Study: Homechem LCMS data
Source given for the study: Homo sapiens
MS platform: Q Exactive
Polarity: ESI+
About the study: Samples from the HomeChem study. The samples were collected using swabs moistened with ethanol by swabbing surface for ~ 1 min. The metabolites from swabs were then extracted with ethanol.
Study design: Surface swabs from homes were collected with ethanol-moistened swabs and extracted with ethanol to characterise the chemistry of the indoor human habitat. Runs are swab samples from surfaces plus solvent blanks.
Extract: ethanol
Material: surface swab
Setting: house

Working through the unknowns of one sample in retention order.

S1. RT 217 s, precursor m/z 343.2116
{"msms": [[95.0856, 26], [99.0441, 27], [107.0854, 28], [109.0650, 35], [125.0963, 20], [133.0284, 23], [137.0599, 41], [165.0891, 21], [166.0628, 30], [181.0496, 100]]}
Ion formula probably C18H31O6+. Another ion of the same compound would help confirm this.

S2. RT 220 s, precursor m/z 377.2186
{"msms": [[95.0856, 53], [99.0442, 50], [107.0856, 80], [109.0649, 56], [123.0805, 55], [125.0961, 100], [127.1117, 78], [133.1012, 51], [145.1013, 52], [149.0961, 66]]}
Ion formula probably C18H33O8+. Another ion of the same compound would help confirm this.

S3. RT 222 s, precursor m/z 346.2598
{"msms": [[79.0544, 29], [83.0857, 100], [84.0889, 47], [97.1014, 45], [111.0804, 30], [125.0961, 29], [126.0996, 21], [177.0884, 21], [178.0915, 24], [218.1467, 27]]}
Likely formula C18H32O5 ([M+NH4]+, ion C18H36NO5+). A better scan would help confirm this.

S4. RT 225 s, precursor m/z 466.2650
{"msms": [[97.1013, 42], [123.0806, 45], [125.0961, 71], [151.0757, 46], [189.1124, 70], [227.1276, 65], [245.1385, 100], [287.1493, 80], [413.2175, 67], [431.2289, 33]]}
Mass differences fit H2O + NH3 to 431.2289. Peaks explained: 287.1493 C14H23O6+, 245.1385 C12H21O5+, 189.1124 C9H17O4+. Ion formula probably C21H40NO10+.

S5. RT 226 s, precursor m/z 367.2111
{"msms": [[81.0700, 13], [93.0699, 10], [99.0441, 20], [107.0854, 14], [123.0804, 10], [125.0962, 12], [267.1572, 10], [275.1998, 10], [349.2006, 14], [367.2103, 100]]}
Mass differences fit H2O to 349.2006. Ion formula probably C20H31O6+. A better scan would help confirm this.

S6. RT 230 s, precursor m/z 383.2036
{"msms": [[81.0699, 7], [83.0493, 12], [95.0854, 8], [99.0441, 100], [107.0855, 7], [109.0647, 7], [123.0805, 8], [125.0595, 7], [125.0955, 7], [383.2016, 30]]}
Ion formula probably C18H32NaO7+. Another ion of the same compound would help confirm this.

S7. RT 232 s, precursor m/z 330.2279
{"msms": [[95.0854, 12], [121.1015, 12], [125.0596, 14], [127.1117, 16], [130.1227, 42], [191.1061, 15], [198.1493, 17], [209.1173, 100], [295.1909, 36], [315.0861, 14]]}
Mass differences fit H2O + NH3 to 295.1909. The ion is C17H32NO5+. A better scan would help confirm this.

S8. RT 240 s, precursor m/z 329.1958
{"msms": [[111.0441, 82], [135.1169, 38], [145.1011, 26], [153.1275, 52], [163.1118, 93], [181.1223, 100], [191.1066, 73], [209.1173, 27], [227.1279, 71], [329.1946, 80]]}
Ion formula probably C17H29O6+. This spectrum alone may not be enough to confirm it.
